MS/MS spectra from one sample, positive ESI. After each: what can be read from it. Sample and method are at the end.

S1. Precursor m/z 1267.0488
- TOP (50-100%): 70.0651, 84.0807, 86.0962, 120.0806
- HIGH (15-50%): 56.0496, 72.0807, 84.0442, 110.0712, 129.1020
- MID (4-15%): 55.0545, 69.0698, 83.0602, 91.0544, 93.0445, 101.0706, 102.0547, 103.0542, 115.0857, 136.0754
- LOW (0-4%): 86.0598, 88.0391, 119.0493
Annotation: Small ions: 136.0754 C8H10NO+, 129.1020 C6H13N2O+, 120.0806 C8H10N+, 110.0712 C5H8N3+, 103.0542 C8H7+, 93.0445 C5H5N2+, 91.0544 C7H7+, 86.0962 C5H12N+, 84.0807 C5H10N+, 84.0442 C4H6NO+, 83.0602 C4H7N2+, 72.0807 C4H10N+, 70.0651 C4H8N+, 56.0496 C3H6N+, 55.0545 C4H7+. Often a marker: 120.0806 (phenylalanine immonium), 110.0712 (histidine immonium), 86.0962 (leucine or isoleucine immonium); isomers are possible. It comes off at 5.6 min.

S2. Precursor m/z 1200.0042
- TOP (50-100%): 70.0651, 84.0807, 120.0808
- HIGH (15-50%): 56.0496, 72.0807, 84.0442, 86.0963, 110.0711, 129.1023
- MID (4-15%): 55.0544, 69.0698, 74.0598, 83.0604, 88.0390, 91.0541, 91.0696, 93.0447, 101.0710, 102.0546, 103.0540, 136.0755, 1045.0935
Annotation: Small ions: 136.0755 C8H10NO+, 129.1023 C6H13N2O+, 120.0808 C8H10N+, 110.0711 C5H8N3+, 103.0540 C8H7+, 102.0546 C4H8NO2+, 101.0710 C4H9N2O+, 93.0447 C5H5N2+, 91.0541 C7H7+, 88.0390 C3H6NO2+, 86.0963 C5H12N+, 84.0807 C5H10N+, 84.0442 C4H6NO+, 83.0604 C4H7N2+, 74.0598 C3H8NO+, 72.0807 C4H10N+, 70.0651 C4H8N+, 56.0496 C3H6N+, 55.0544 C4H7+. Often a marker: 120.0808 (phenylalanine immonium), 110.0711 (histidine immonium), 86.0963 (leucine or isoleucine immonium); isomers are possible. It comes off at 5.6 min.

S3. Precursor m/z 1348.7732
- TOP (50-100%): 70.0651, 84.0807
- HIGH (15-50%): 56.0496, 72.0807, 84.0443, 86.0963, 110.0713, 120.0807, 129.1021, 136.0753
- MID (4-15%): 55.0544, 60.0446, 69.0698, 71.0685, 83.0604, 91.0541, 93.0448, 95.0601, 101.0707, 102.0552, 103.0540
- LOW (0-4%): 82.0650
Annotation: Small ions: 136.0753 C8H10NO+, 129.1021 C6H13N2O+, 120.0807 C8H10N+, 110.0713 C5H8N3+, 103.0540 C8H7+, 101.0707 C4H9N2O+, 95.0601 C5H7N2+, 93.0448 C5H5N2+, 91.0541 C7H7+, 86.0963 C5H12N+, 84.0807 C5H10N+, 84.0443 C4H6NO+, 83.0604 C4H7N2+, 72.0807 C4H10N+, 70.0651 C4H8N+, 56.0496 C3H6N+, 55.0544 C4H7+. Often a marker: 136.0753 (tyrosine immonium), 120.0807 (phenylalanine immonium), 110.0713 (histidine immonium); isomers are possible. It comes off at 5.6 min.

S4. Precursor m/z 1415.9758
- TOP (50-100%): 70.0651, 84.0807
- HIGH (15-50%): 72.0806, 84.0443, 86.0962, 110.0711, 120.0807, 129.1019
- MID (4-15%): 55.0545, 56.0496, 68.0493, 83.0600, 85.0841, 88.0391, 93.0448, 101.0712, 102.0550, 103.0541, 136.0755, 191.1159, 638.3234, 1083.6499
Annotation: Small ions: 136.0755 C8H10NO+, 129.1019 C6H13N2O+, 120.0807 C8H10N+, 110.0711 C5H8N3+, 103.0541 C8H7+, 102.0550 C4H8NO2+, 101.0712 C4H9N2O+, 93.0448 C5H5N2+, 88.0391 C3H6NO2+, 86.0962 C5H12N+, 84.0807 C5H10N+, 84.0443 C4H6NO+, 83.0600 C4H7N2+, 72.0806 C4H10N+, 70.0651 C4H8N+, 56.0496 C3H6N+, 55.0545 C4H7+. Often a marker: 120.0807 (phenylalanine immonium), 110.0711 (histidine immonium), 86.0962 (leucine or isoleucine immonium); isomers are possible. It comes off at 5.7 min.

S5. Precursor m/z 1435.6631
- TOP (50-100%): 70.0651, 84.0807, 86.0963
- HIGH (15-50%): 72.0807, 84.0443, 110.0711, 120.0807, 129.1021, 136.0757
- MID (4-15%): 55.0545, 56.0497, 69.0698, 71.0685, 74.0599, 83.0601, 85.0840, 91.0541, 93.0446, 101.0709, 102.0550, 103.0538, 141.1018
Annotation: Small ions: 136.0757 C8H10NO+, 129.1021 C6H13N2O+, 120.0807 C8H10N+, 110.0711 C5H8N3+, 103.0538 C8H7+, 102.0550 C4H8NO2+, 101.0709 C4H9N2O+, 93.0446 C5H5N2+, 91.0541 C7H7+, 86.0963 C5H12N+, 84.0807 C5H10N+, 84.0443 C4H6NO+, 83.0601 C4H7N2+, 74.0599 C3H8NO+, 72.0807 C4H10N+, 70.0651 C4H8N+, 56.0497 C3H6N+, 55.0545 C4H7+. Often a marker: 136.0757 (tyrosine immonium), 120.0807 (phenylalanine immonium), 110.0711 (histidine immonium); isomers are possible. It comes off at 5.7 min.

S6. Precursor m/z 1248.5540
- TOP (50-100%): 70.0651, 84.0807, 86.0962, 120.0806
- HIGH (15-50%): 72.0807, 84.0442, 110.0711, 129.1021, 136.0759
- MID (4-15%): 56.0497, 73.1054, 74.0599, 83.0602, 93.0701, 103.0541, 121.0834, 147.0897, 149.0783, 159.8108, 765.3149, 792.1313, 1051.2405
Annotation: Small ions: 136.0759 C8H10NO+, 129.1021 C6H13N2O+, 120.0806 C8H10N+, 110.0711 C5H8N3+, 103.0541 C8H7+, 93.0701 C7H9+, 86.0962 C5H12N+, 84.0807 C5H10N+, 84.0442 C4H6NO+, 83.0602 C4H7N2+, 74.0599 C3H8NO+, 72.0807 C4H10N+, 70.0651 C4H8N+, 56.0497 C3H6N+. Often a marker: 136.0759 (tyrosine immonium), 120.0806 (phenylalanine immonium), 110.0711 (histidine immonium); isomers are possible. It comes off at 5.7 min.

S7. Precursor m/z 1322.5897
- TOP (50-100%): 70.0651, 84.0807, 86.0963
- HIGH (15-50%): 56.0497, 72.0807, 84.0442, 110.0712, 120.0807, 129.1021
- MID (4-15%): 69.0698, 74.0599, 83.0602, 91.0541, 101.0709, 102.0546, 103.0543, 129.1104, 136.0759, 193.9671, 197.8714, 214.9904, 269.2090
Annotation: Small ions: 136.0759 C8H10NO+, 129.1021 C6H13N2O+, 120.0807 C8H10N+, 110.0712 C5H8N3+, 103.0543 C8H7+, 102.0546 C4H8NO2+, 91.0541 C7H7+, 86.0963 C5H12N+, 84.0807 C5H10N+, 84.0442 C4H6NO+, 83.0602 C4H7N2+, 74.0599 C3H8NO+, 72.0807 C4H10N+, 70.0651 C4H8N+, 69.0698 C5H9+, 56.0497 C3H6N+. Often a marker: 120.0807 (phenylalanine immonium), 110.0712 (histidine immonium), 86.0963 (leucine or isoleucine immonium); isomers are possible. It comes off at 5.7 min.

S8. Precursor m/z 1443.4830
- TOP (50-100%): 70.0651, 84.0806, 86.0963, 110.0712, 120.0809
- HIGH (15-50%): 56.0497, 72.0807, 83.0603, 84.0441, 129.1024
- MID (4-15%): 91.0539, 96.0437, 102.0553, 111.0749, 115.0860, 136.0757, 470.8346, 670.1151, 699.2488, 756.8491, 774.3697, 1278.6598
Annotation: Small ions: 136.0757 C8H10NO+, 129.1024 C6H13N2O+, 120.0809 C8H10N+, 115.0860 C5H11N2O+, 110.0712 C5H8N3+, 102.0553 C4H8NO2+, 91.0539 C7H7+, 86.0963 C5H12N+, 84.0806 C5H10N+, 84.0441 C4H6NO+, 83.0603 C4H7N2+, 72.0807 C4H10N+, 70.0651 C4H8N+, 56.0497 C3H6N+. Often a marker: 120.0809 (phenylalanine immonium), 110.0712 (histidine immonium), 86.0963 (leucine or isoleucine immonium); isomers are possible. It comes off at 5.7 min.

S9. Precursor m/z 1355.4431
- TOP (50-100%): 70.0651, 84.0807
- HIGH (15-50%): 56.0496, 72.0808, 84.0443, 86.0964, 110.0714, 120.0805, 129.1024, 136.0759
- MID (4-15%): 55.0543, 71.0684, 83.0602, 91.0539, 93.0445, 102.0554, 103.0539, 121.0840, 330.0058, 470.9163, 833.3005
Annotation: Small ions: 136.0759 C8H10NO+, 129.1024 C6H13N2O+, 120.0805 C8H10N+, 110.0714 C5H8N3+, 103.0539 C8H7+, 102.0554 C4H8NO2+, 93.0445 C5H5N2+, 91.0539 C7H7+, 86.0964 C5H12N+, 84.0807 C5H10N+, 84.0443 C4H6NO+, 83.0602 C4H7N2+, 72.0808 C4H10N+, 70.0651 C4H8N+, 56.0496 C3H6N+, 55.0543 C4H7+. Often a marker: 136.0759 (tyrosine immonium), 120.0805 (phenylalanine immonium), 110.0714 (histidine immonium); isomers are possible. It comes off at 5.7 min.

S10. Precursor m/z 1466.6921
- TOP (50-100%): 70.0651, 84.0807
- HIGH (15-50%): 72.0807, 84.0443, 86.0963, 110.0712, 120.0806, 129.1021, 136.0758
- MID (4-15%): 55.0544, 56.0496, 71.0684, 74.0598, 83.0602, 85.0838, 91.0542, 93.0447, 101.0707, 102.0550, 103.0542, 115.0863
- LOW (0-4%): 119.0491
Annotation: Small ions: 136.0758 C8H10NO+, 129.1021 C6H13N2O+, 120.0806 C8H10N+, 110.0712 C5H8N3+, 103.0542 C8H7+, 102.0550 C4H8NO2+, 101.0707 C4H9N2O+, 93.0447 C5H5N2+, 91.0542 C7H7+, 86.0963 C5H12N+, 84.0807 C5H10N+, 84.0443 C4H6NO+, 83.0602 C4H7N2+, 74.0598 C3H8NO+, 72.0807 C4H10N+, 70.0651 C4H8N+, 56.0496 C3H6N+, 55.0544 C4H7+. Often a marker: 136.0758 (tyrosine immonium), 120.0806 (phenylalanine immonium), 110.0712 (histidine immonium); isomers are possible. It comes off at 5.7 min.

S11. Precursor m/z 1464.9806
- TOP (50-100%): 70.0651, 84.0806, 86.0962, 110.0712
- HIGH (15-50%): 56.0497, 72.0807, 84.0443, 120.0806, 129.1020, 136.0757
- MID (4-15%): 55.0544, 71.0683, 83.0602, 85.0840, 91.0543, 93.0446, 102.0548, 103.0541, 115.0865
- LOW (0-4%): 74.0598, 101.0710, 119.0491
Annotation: Small ions: 136.0757 C8H10NO+, 129.1020 C6H13N2O+, 120.0806 C8H10N+, 110.0712 C5H8N3+, 103.0541 C8H7+, 102.0548 C4H8NO2+, 93.0446 C5H5N2+, 91.0543 C7H7+, 86.0962 C5H12N+, 84.0806 C5H10N+, 84.0443 C4H6NO+, 83.0602 C4H7N2+, 72.0807 C4H10N+, 70.0651 C4H8N+, 56.0497 C3H6N+, 55.0544 C4H7+. Often a marker: 136.0757 (tyrosine immonium), 120.0806 (phenylalanine immonium), 110.0712 (histidine immonium); isomers are possible. It comes off at 5.8 min.

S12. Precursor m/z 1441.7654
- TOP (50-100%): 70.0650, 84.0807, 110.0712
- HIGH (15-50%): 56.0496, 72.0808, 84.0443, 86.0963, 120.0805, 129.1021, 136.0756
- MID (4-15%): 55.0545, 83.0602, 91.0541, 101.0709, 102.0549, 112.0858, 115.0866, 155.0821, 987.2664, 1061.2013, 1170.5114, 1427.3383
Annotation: Small ions: 136.0756 C8H10NO+, 129.1021 C6H13N2O+, 120.0805 C8H10N+, 115.0866 C5H11N2O+, 110.0712 C5H8N3+, 102.0549 C4H8NO2+, 101.0709 C4H9N2O+, 91.0541 C7H7+, 86.0963 C5H12N+, 84.0807 C5H10N+, 84.0443 C4H6NO+, 83.0602 C4H7N2+, 72.0808 C4H10N+, 70.0650 C4H8N+, 56.0496 C3H6N+, 55.0545 C4H7+. Often a marker: 136.0756 (tyrosine immonium), 120.0805 (phenylalanine immonium), 110.0712 (histidine immonium); isomers are possible. It comes off at 5.8 min.

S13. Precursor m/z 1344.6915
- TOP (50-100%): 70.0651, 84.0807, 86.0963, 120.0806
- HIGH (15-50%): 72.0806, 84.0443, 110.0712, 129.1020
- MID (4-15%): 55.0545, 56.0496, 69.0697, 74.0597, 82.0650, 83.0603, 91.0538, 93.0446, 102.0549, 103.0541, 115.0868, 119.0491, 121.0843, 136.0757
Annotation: Small ions: 136.0757 C8H10NO+, 129.1020 C6H13N2O+, 120.0806 C8H10N+, 110.0712 C5H8N3+, 103.0541 C8H7+, 102.0549 C4H8NO2+, 93.0446 C5H5N2+, 91.0538 C7H7+, 86.0963 C5H12N+, 84.0807 C5H10N+, 84.0443 C4H6NO+, 83.0603 C4H7N2+, 72.0806 C4H10N+, 70.0651 C4H8N+, 69.0697 C5H9+, 56.0496 C3H6N+, 55.0545 C4H7+. Often a marker: 120.0806 (phenylalanine immonium), 110.0712 (histidine immonium), 86.0963 (leucine or isoleucine immonium); isomers are possible. It comes off at 5.8 min.

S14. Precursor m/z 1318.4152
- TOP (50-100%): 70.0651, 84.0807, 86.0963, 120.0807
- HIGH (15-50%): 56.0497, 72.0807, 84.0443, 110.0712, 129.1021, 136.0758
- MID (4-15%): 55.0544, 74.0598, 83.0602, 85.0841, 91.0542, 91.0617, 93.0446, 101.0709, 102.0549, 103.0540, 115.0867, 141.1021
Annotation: Small ions: 136.0758 C8H10NO+, 129.1021 C6H13N2O+, 120.0807 C8H10N+, 115.0867 C5H11N2O+, 110.0712 C5H8N3+, 103.0540 C8H7+, 101.0709 C4H9N2O+, 93.0446 C5H5N2+, 91.0542 C7H7+, 86.0963 C5H12N+, 84.0807 C5H10N+, 84.0443 C4H6NO+, 83.0602 C4H7N2+, 74.0598 C3H8NO+, 72.0807 C4H10N+, 70.0651 C4H8N+, 56.0497 C3H6N+, 55.0544 C4H7+. Often a marker: 136.0758 (tyrosine immonium), 120.0807 (phenylalanine immonium), 110.0712 (histidine immonium); isomers are possible. It comes off at 5.8 min.

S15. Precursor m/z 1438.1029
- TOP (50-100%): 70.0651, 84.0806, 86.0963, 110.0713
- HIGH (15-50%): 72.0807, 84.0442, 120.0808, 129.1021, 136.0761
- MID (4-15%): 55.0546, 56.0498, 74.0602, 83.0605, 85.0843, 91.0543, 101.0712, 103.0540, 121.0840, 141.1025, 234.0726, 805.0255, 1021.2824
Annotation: Small ions: 141.1025 C7H13N2O+, 136.0761 C8H10NO+, 129.1021 C6H13N2O+, 120.0808 C8H10N+, 110.0713 C5H8N3+, 103.0540 C8H7+, 101.0712 C4H9N2O+, 91.0543 C7H7+, 86.0963 C5H12N+, 84.0806 C5H10N+, 84.0442 C4H6NO+, 83.0605 C4H7N2+, 74.0602 C3H8NO+, 72.0807 C4H10N+, 70.0651 C4H8N+, 56.0498 C3H6N+, 55.0546 C4H7+. Often a marker: 136.0761 (tyrosine immonium), 120.0808 (phenylalanine immonium), 110.0713 (histidine immonium); isomers are possible. It comes off at 5.9 min.

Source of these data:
Organism or sample type: Mus musculus
MS platform: Q Exactive
Run details: material: blood serum; extract: 70% methanol
Title: BAAT knockout mouse metabolome
